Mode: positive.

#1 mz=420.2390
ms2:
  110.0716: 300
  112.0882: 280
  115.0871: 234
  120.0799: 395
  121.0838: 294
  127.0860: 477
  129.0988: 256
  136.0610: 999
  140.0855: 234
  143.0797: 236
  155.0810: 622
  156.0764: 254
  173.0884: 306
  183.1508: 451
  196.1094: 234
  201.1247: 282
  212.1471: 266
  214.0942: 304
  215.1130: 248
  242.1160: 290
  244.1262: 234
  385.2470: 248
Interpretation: Fragments with one fitting formula: 155.0810 C7H11N2O2+, 120.0799 C8H10N+, 115.0871 C5H11N2O+. It comes off at 2.8 min.

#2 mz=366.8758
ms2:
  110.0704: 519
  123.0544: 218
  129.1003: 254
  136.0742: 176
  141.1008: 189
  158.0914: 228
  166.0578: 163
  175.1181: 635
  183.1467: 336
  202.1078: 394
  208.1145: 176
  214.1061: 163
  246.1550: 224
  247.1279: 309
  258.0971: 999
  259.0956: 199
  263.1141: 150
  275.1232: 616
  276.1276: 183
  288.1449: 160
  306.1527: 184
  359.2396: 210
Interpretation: Fragments with one fitting formula: 158.0914 C6H12N3O2+, 110.0704 C5H8N3+. It comes off at 2.5 min.

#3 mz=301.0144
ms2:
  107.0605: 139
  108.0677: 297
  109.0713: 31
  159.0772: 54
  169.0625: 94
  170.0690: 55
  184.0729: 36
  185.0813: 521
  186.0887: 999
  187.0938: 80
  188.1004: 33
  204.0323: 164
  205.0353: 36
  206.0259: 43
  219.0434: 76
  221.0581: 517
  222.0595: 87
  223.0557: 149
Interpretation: Candidate ion formulas, none certain: C10H10ClN4O3S+ (68% of fragment height). Mass differences fit SO3 to 221.0581. It comes off at 0.7 min.

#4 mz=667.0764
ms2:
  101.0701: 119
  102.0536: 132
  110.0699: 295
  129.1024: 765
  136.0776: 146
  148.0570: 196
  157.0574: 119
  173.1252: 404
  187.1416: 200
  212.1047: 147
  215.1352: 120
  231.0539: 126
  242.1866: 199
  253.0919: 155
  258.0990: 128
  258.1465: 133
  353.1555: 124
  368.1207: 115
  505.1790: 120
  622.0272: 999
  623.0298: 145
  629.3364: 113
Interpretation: Fragments with one fitting formula: 110.0699 C5H8N3+, 101.0701 C4H9N2O+. It comes off at 3.1 min.

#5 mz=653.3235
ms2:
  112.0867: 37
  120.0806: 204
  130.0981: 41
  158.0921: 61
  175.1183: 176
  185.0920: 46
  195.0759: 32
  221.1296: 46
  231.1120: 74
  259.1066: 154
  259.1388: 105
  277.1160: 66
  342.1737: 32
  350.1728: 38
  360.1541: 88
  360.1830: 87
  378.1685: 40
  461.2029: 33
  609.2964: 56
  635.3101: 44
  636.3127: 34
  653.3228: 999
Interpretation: Mass differences fit H2O to 635.3101. Fragments with one fitting formula: 120.0806 C8H10N+. It comes off at 2.7 min.

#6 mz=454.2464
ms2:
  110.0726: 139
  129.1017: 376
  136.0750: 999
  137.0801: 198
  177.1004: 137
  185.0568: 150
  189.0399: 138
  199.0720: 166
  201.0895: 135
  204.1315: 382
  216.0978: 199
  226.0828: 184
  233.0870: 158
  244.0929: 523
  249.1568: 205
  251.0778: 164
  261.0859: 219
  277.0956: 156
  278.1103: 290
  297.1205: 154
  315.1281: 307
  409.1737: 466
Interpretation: Unassigned. It comes off at 2.9 min.

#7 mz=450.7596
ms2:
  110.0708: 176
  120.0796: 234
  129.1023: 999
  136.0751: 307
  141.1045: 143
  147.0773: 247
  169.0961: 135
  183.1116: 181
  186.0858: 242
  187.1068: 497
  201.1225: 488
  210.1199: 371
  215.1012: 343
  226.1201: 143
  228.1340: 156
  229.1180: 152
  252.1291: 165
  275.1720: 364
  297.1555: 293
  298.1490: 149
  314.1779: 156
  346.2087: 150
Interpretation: Fragments with one fitting formula: 120.0796 C8H10N+. It comes off at 3.0 min.

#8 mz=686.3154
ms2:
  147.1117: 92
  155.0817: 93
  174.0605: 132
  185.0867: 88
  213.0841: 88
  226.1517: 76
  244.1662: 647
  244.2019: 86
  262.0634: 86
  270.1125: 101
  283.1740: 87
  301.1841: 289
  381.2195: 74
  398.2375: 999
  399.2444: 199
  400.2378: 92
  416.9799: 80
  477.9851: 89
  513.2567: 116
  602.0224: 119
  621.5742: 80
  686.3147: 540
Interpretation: Ion C29H48N7O10S+, likely [M+H]+ of C29H47N7O10S; structure open. A better scan would help confirm this. It comes off at 2.4 min.
Structure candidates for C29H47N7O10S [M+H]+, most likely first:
  CSCCC(NC(C)=O)C(=O)NC(CC(=O)O)C(=O)N1CCCC1C(=O)NCC(=O)N1CCCC1C(=O)NC(CCCCN)C(=O)O (in silico) (0.17)
  none of these (0.83)
Fragment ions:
  147.1117 C6H15N2O2+
  155.0817 C7H11N2O2+
  244.2019 C12H26N3O2+
  686.3147 precursor

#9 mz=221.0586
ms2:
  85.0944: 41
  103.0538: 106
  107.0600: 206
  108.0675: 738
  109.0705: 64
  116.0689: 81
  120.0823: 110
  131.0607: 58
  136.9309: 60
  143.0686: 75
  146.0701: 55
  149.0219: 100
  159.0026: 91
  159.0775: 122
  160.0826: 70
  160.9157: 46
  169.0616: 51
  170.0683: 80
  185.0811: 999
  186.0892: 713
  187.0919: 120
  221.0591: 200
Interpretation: Ion C10H10ClN4+, likely [M+H]+ of C10H9ClN4; structure open. A better scan would help confirm this. It comes off at 0.7 min.
Structure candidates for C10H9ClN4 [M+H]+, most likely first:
  4-N-(6-chloropyridazin-3-yl)benzene-1,4-diamine, Nc1ccc(Nc2ccc(Cl)nn2)cc1 (0.16)
  none of these (0.84)
Fragment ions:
  103.0538 C8H7+ (C2H3ClN4 lost)
  107.0600 C6H7N2+ (C4H3ClN2 lost)
  108.0675 C6H8N2+•
  131.0607 C8H7N2+ (C2H3ClN2 lost)
  146.0701 C8H8N3+ (C2H2ClN lost)
  185.0811 C10H9N4+ (HCl lost)
  186.0892 C10H10N4+•

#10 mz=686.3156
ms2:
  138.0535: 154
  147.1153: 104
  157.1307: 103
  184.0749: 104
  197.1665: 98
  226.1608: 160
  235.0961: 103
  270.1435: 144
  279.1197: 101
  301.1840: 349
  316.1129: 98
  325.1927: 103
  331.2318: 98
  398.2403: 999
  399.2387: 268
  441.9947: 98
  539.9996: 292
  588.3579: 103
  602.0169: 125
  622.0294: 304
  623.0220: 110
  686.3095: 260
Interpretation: Ion C29H48N7O10S+, likely [M+H]+ of C29H47N7O10S; structure open. A better scan would help confirm this. It comes off at 2.3 min.
Structure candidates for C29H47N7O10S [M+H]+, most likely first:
  CSCCC(NC(C)=O)C(=O)NC(CC(=O)O)C(=O)N1CCCC1C(=O)NCC(=O)N1CCCC1C(=O)NC(CCCCN)C(=O)O (in silico) (0.17)
  none of these (0.83)
Fragment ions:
  138.0535 C7H8NO2+
  147.1153 C11H15+
  331.2318 C15H31N4O4+
  686.3095 precursor

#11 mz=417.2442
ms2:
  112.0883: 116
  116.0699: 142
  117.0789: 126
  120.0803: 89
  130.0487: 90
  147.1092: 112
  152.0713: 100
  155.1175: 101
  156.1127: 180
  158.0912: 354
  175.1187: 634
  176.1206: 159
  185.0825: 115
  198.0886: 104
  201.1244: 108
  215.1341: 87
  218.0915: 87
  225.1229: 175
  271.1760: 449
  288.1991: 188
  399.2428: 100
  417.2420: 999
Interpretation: Tentative composition C17H33N6O6+. It comes off at 0.6 min.
Structure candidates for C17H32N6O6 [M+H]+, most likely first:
  glutamylisoleucylarginine, CCC(C)C(NC(=O)C(N)CCC(=O)O)C(=O)NC(CCCN=C(N)N)C(=O)O (0.39)
  CC(C)CC(NC(=O)CCC(N)C(=O)O)C(=O)NC(CCCN=C(N)N)C(=O)O (0.03)
  none of these (0.58)
Fragment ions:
  116.0699 C5H10NO2+
  120.0803 C8H10N+
  130.0487 C5H8NO3+
  155.1175 C8H15N2O+
  156.1127 C7H14N3O+
  158.0912 C6H12N3O2+
  175.1187 C6H15N4O2+
  201.1244 C12H15N3+•
  218.0915 C11H12N3O2+ (C6H21N3O4 lost)
  225.1229 C11H17N2O3+ (C6H16N4O3 lost)
  271.1760 C12H23N4O3+ (C5H10N2O3 lost)
  417.2420 precursor

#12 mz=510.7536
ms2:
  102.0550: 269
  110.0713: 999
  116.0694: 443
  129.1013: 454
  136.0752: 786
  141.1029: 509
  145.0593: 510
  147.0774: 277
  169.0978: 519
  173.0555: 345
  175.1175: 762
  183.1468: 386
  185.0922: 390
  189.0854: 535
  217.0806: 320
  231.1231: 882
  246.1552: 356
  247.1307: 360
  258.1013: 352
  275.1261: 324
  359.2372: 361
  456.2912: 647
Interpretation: Fragments with one fitting formula: 145.0593 C5H9N2O3+, 116.0694 C5H10NO2+, 102.0550 C4H8NO2+. It comes off at 2.9 min.

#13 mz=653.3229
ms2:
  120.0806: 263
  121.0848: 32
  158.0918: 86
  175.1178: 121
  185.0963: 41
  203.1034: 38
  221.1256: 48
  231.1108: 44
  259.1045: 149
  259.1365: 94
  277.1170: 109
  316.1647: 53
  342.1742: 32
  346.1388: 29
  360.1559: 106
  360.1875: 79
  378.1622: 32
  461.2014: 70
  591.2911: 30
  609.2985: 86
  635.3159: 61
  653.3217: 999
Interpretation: Fragments with one fitting formula: 120.0806 C8H10N+. It comes off at 2.7 min.

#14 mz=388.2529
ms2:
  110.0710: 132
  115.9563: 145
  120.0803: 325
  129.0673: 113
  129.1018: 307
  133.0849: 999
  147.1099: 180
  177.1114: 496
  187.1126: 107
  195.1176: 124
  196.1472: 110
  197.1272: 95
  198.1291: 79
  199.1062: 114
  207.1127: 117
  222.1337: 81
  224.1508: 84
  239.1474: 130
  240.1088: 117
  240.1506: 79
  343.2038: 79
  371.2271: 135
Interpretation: Tentative composition C16H38NO9+. It comes off at 2.9 min.
Fragment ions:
  133.0849 C6H13O3+
  177.1114 C8H17O4+
  239.1474 C10H23O6+ (C6H15NO3 lost)
  371.2271 C16H35O9+ (NH3 lost)

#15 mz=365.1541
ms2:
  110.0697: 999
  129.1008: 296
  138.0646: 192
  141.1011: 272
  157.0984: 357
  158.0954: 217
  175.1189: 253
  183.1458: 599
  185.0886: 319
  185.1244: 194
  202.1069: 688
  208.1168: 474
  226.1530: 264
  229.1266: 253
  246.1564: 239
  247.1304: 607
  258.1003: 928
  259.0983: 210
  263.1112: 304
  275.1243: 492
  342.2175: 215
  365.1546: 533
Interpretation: Fragments with one fitting formula: 158.0954 C11H12N+. It comes off at 2.6 min.

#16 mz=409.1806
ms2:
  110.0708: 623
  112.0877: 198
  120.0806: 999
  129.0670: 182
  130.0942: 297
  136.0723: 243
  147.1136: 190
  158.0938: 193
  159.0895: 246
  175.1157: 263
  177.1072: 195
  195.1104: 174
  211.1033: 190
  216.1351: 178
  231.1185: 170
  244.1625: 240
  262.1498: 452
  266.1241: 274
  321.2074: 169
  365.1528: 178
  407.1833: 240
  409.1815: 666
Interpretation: Fragments with one fitting formula: 120.0806 C8H10N+. It comes off at 3.0 min.

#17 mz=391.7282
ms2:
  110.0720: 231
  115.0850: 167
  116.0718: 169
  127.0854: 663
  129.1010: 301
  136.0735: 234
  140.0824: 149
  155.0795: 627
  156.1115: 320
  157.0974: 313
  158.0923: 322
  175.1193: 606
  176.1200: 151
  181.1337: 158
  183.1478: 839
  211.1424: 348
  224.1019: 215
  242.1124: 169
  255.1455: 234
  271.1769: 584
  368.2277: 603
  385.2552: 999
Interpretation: No confident match or formula. It comes off at 2.7 min.

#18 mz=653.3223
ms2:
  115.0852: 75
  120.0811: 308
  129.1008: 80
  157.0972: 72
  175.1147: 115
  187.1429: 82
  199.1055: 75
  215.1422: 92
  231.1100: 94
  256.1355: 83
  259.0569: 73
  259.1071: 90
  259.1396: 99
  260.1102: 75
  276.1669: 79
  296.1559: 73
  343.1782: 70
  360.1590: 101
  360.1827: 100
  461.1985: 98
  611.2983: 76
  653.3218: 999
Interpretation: Fragments with one fitting formula: 120.0811 C8H10N+, 115.0852 C5H11N2O+. It comes off at 2.6 min.

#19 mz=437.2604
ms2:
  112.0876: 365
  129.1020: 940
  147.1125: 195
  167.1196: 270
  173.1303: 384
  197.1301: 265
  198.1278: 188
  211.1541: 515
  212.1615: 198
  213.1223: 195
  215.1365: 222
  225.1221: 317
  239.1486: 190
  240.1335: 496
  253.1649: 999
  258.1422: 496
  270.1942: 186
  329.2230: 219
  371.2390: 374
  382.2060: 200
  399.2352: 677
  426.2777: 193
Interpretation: Unassigned. It comes off at 2.3 min.

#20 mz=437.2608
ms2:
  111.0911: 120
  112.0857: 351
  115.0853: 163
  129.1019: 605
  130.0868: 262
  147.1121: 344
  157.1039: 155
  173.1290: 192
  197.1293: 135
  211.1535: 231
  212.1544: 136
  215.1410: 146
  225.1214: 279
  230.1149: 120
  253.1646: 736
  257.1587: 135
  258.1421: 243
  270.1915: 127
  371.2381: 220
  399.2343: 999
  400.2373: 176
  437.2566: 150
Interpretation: Fragments with one fitting formula: 147.1121 C6H15N2O2+, 115.0853 C5H11N2O+, 112.0857 C5H10N3+, 111.0911 C6H11N2+. It comes off at 2.4 min.

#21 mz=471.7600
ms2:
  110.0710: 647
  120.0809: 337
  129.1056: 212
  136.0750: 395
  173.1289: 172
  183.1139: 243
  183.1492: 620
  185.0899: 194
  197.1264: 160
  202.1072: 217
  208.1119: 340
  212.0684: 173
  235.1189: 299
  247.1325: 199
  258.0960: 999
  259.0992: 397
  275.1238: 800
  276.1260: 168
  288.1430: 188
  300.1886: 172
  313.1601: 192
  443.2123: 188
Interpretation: Fragments with one fitting formula: 120.0809 C8H10N+. It comes off at 3.1 min.

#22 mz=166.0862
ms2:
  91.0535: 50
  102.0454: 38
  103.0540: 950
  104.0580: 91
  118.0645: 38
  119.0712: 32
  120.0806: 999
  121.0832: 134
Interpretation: Tentatively Phenylalanine, NC(Cc1ccccc1)C(=O)O (C9H11NO2, [M+H]+). It comes off at 0.6 min.
Structure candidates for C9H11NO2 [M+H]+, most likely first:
  Phenylalanine, NC(Cc1ccccc1)C(=O)O (0.67)
  none of these (0.33)
Fragment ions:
  91.0535 C7H7+ (C2H5NO2 lost)
  103.0540 C8H7+ (CH5NO2 lost)
  120.0806 C8H10N+ (CH2O2 lost)

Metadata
Species: Homo sapiens
Instrument: maXis
Method: aqueous extract, maXis
Material: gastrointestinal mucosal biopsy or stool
Dataset: Human dataset
Keywords: Human, Gastrointestinal tract
Accession: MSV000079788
